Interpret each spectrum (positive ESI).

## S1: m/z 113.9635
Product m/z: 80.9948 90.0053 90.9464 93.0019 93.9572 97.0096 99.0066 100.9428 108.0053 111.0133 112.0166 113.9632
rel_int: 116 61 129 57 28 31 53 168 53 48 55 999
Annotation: Probably not a sample metabolite as such: iron adduct ion, FeC2H4NO+. A better scan would help confirm this. Eluted at 533 s.

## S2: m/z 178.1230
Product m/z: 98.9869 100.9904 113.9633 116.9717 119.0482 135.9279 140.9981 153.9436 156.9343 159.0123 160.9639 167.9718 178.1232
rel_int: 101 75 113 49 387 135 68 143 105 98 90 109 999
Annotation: Composition C11H16NO+; not identified further. A better scan would help confirm this. Eluted at 534 s.

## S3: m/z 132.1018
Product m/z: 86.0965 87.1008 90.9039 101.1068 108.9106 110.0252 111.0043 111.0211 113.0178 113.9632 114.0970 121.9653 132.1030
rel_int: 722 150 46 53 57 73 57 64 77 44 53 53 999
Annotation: Mass differences fit CH2O2 to 86.0965. Formula candidates: C6H14NO2+ (score 0.11, explains 23%). Eluted at 535 s.

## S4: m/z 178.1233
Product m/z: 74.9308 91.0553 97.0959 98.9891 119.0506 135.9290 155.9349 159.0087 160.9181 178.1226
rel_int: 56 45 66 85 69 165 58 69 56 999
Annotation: Composition C11H16NO+; not identified further. A better scan would help confirm this. Eluted at 535 s.

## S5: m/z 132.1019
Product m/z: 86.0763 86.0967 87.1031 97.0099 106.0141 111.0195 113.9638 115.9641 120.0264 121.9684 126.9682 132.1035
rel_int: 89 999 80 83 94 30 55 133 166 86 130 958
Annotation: Mass differences fit CH2O2 to 86.0967. Formula candidates: C6H14NO2+ (score 0.26, explains 32%). Eluted at 536 s.

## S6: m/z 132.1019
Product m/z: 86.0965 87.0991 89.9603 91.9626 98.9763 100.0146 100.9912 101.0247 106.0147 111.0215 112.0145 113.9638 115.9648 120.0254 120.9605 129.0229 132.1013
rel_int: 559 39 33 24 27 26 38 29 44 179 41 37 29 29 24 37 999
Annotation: Likely formula C6H13NO2 ([M+H]+, ion C6H14NO2+). Likely class: Carboxylic acids and derivatives. A better scan would help confirm this. Eluted at 538 s.
Ranked candidates for C6H13NO2 [M+H]+: Leucine, CC(C)CC(N)C(=O)O, p=45% | Isoleucine, CCC(C)C(N)C(=O)O, p=9% | something else, p=46%
Peak assignments: 86.0965 C5H12N+ loss of CH2O2 | 132.1013 C6H14NO2+ (precursor)

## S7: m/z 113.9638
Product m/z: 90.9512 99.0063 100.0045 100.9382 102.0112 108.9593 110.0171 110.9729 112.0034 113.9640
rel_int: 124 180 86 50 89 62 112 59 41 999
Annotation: Probably not a sample metabolite as such: iron adduct ion, FeC2H4NO+. A better scan would help confirm this. Eluted at 540 s.

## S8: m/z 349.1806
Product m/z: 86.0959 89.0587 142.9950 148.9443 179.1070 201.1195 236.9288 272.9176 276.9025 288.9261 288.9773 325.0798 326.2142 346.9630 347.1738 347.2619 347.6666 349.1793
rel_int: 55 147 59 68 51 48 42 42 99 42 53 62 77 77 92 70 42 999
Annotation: No annotation. Eluted at 541 s.

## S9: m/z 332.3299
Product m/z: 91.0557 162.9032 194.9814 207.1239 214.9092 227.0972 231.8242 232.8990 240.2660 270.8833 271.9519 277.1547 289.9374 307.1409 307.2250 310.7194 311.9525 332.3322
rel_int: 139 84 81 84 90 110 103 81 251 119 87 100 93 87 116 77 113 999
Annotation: [M]+ of C23H42N; a weak lead is Benzyl-dimethyl-tetradecylammonium, CCCCCCCCCCCCCC[N+](C)(C)Cc1ccccc1 or something close to it. Eluted at 544 s.

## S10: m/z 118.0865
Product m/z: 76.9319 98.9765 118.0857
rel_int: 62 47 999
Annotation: Best ion formula, uncertain: C5H12NO2+. A better scan would help confirm this. Eluted at 556 s.

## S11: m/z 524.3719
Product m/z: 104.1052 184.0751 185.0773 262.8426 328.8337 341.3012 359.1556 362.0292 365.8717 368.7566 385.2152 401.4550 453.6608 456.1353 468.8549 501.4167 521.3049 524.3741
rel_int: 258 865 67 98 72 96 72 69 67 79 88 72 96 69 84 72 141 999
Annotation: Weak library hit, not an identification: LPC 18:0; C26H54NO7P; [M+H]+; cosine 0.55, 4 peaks. Eluted at 556 s.

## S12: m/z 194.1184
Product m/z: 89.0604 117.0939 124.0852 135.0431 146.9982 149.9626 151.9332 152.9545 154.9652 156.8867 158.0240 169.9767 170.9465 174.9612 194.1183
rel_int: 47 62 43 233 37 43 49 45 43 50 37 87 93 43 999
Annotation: Best ion formula, uncertain: C11H16NO2+. A better scan would help confirm this. Eluted at 559 s.

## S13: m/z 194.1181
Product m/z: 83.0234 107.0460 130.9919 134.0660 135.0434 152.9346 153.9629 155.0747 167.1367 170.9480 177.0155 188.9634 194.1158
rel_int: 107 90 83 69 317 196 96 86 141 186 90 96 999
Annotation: Best ion formula, uncertain: C11H16NO2+. A better scan would help confirm this. Eluted at 561 s.

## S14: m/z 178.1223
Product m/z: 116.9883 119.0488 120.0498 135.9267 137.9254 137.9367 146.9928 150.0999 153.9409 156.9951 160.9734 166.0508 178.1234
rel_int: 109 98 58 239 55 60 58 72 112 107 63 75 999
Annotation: Composition C11H16NO+; not identified further. A better scan would help confirm this. Eluted at 566 s.

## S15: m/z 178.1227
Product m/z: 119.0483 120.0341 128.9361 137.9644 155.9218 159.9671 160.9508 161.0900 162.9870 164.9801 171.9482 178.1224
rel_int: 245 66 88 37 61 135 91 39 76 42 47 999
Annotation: Best ion formula, uncertain: C11H16NO+. Eluted at 567 s.

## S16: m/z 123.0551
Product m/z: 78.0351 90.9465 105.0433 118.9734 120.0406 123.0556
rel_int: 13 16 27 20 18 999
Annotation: Likely formula C6H6N2O ([M+H]+, ion C6H7N2O+). Eluted at 581 s.

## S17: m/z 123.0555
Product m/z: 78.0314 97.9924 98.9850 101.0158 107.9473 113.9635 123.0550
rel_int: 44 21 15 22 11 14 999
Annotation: Best ion formula, uncertain: C6H7N2O+. Eluted at 584 s.

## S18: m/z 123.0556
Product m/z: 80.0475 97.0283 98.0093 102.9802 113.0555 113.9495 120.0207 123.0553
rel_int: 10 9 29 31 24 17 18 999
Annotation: Best ion formula, uncertain: C6H7N2O+. A better scan would help confirm this. Eluted at 591 s.

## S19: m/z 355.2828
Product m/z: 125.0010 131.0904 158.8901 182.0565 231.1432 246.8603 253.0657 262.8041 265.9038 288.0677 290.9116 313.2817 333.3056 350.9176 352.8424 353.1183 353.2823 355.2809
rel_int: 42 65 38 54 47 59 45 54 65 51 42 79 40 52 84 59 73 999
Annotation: Composition C21H39O4+; not identified further. A better scan would help confirm this. Eluted at 595 s.

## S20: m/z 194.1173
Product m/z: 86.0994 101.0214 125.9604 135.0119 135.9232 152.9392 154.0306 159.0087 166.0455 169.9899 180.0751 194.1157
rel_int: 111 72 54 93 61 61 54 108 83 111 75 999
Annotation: Composition C11H16NO2+; not identified further. A better scan would help confirm this. Eluted at 595 s.

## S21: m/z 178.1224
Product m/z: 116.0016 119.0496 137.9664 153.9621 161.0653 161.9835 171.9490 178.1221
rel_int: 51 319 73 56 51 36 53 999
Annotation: Best ion formula, uncertain: C11H16NO+. Eluted at 602 s.

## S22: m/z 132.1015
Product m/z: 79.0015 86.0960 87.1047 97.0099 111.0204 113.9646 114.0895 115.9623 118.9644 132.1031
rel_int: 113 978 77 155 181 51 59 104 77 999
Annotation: Mass differences fit CH2O2 to 86.0960. Formula candidates: C6H14NO2+ (score 0.73, explains 36%). Top candidate: [M+H]+ of C6H13NO2. Eluted at 603 s.

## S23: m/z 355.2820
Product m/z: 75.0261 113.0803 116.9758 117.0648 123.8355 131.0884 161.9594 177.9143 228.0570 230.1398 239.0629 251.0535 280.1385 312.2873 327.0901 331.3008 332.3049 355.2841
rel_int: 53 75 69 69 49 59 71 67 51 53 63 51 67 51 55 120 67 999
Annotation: Best ion formula, uncertain: C21H39O4+. A better scan would help confirm this. Eluted at 603 s.

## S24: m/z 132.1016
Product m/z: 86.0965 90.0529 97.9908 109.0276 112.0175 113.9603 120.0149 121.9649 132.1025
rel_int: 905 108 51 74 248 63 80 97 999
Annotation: Likely formula C6H13NO2 ([M+H]+, ion C6H14NO2+). Likely class: Carboxylic acids and derivatives. A better scan would help confirm this. Eluted at 604 s.
Ranked candidates for C6H13NO2 [M+H]+: Leucine, CC(C)CC(N)C(=O)O, p=45% | Isoleucine, CCC(C)C(N)C(=O)O, p=9% | something else, p=46%
Peak assignments: 86.0965 C5H12N+ loss of CH2O2 | 132.1025 C6H14NO2+ (precursor)

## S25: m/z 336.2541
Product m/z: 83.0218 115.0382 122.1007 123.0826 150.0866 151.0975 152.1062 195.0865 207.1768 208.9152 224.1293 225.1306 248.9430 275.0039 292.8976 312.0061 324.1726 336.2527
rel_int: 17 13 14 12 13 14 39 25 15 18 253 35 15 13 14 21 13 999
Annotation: Likely formula C20H33NO3 ([M+H]+, ion C20H34NO3+). Eluted at 615 s.

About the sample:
Mass spectrometer: maXis
Run type: blank
Project: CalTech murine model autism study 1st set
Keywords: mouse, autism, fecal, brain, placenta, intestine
